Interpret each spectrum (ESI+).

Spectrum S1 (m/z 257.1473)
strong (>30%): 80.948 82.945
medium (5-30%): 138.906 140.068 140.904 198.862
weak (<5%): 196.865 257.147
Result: Best ion formula, uncertain: C10H22N2NaO4+. Some main peaks are unassigned, so the spectrum may be mixed.

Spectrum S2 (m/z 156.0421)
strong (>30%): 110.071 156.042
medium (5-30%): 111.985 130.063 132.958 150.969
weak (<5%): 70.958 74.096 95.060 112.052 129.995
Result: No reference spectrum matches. Formula: undetermined.

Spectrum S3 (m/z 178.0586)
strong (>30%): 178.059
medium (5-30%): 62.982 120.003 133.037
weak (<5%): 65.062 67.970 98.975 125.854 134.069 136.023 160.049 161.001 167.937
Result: Likely histidine, NC(Cc1c[nH]cn1)C(=O)O (C6H9N3O2, [M+Na]+).

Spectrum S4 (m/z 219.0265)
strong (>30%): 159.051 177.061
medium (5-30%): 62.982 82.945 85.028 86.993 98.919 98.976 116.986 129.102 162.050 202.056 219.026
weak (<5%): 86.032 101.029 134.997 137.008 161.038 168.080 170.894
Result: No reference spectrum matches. Formula: undetermined. Fragments with one fitting formula: 85.028 C4H5O2+.

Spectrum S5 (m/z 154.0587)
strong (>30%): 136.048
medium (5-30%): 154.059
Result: Ion C4H9N3NaO2+, likely [M+Na]+ of C4H9N3O2; structure open. Likely class: Carboxylic acids and derivatives. (p = 0.86).
Structure candidates for C4H9N3O2 [M+Na]+, most likely first: Creatine, CN(CC(=O)O)C(=N)N, p=0.22; 2-carbamimidamidopropanoic acid, CC(NC(=N)N)C(=O)O, p=0.05; none of these, p=0.73
Peak formulas, by exact mass: m/z 136.048 C4H7N3NaO+ (H2O lost); m/z 154.059 C4H9N3NaO2+ (precursor)

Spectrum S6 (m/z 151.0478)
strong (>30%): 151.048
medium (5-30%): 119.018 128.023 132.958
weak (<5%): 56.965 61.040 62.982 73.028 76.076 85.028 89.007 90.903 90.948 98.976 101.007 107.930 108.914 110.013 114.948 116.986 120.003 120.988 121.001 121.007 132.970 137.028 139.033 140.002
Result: Ion formula C5H8N2NaO2+; adduct and structure open. This ion alone may not settle the call.

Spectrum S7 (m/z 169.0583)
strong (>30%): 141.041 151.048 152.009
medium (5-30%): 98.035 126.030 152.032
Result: Ion formula C5H10N2NaO3+; adduct and structure open.

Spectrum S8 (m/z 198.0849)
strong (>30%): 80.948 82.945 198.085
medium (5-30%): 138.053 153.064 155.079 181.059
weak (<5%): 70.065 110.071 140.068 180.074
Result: Citrulline, NC(=O)NCCCC(N)C(=O)O; C6H13N3O3, [M+Na]+. No standard was run.

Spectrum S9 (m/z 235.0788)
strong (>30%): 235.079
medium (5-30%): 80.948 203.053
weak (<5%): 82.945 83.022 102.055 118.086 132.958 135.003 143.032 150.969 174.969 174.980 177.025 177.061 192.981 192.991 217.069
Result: [M+Na]+ of C7H16O7; a weak lead is Perseitol, OCC(O)C(O)C(O)C(O)C(O)CO or something close to it. (p = 0.56).
Structure candidates for C7H16O7 [M+Na]+, most likely first: Perseitol, OCC(O)C(O)C(O)C(O)C(O)CO, p=0.34; none of these, p=0.66
Peak formulas, by exact mass: m/z 143.032 C4H8NaO4+ (C3H8O3 lost); m/z 203.053 C6H12NaO6+ (CH4O lost); m/z 235.079 C7H16NaO7+ (precursor)

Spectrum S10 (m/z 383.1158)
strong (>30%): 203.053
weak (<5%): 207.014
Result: Best ion formula, uncertain: C12H24NaO12+. (p = 0.55).
Peak formulas, by exact mass: m/z 203.053 C6H12NaO6+

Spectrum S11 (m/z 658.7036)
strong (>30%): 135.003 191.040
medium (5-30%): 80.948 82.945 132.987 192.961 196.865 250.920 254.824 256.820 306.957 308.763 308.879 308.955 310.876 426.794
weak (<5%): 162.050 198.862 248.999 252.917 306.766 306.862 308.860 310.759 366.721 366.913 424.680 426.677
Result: Reads as inorganic or metal-containing ion. (p = 0.65).

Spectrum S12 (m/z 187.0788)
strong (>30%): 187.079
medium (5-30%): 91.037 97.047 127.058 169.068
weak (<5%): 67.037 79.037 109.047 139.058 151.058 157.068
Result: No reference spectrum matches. Formula: undetermined. Mass differences fit H2O to 169.068, C2H4O2 to 127.058.

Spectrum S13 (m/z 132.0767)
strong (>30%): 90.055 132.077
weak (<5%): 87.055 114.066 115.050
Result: Likely Creatine, CN(CC(=O)O)C(=N)N (C4H9N3O2, [M+H]+). Likely class: Carboxylic acids and derivatives. (p = 0.85).
Structure candidates for C4H9N3O2 [M+H]+, most likely first: Creatine, CN(CC(=O)O)C(=N)N, p=0.85; none of these, p=0.15
Peak formulas, by exact mass: m/z 90.055 C3H8NO2+ (CH2N2 lost); m/z 132.077 C4H10N3O2+ (precursor)

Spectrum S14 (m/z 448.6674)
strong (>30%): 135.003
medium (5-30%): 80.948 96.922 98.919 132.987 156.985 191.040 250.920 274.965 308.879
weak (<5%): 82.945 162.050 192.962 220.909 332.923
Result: Reads as inorganic or metal-containing ion. (p = 0.65).

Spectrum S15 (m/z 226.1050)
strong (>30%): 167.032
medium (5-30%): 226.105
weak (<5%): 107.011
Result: Likely Acetylcarnitine, CC(=O)OC(CC(=O)O)C[N+](C)(C)C (C9H17NO4, [M+Na]+). (p = 0.78).
Structure candidates for C9H18NO4 [M+Na]+, most likely first: Acetylcarnitine, CC(=O)OC(CC(=O)O)C[N+](C)(C)C, p=0.78; none of these, p=0.22
Peak formulas, by exact mass: m/z 167.032 C6H8NaO4+ (C3H9N lost); m/z 226.105 C9H17NNaO4+ (precursor)

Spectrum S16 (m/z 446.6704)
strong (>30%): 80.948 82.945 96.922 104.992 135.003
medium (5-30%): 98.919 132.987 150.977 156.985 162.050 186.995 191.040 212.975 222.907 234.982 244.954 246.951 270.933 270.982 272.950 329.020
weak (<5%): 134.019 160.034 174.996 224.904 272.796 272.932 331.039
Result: Reads as inorganic or metal-containing ion. (p = 0.65).

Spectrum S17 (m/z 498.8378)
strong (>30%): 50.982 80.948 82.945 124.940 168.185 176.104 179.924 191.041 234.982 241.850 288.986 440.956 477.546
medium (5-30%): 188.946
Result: Reads as inorganic or metal-containing ion. (p = 0.65).

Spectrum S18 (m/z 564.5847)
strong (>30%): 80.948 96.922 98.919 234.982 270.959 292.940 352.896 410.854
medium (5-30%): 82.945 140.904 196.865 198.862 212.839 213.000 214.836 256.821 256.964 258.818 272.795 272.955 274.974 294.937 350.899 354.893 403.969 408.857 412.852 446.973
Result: Reads as inorganic or metal-containing ion. (p = 0.65).

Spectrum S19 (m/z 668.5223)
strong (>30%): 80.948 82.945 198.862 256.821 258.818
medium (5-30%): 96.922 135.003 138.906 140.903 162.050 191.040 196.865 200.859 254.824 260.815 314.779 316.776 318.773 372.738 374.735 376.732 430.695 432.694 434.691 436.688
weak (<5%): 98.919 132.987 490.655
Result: Reads as inorganic or metal-containing ion. (p = 0.80).
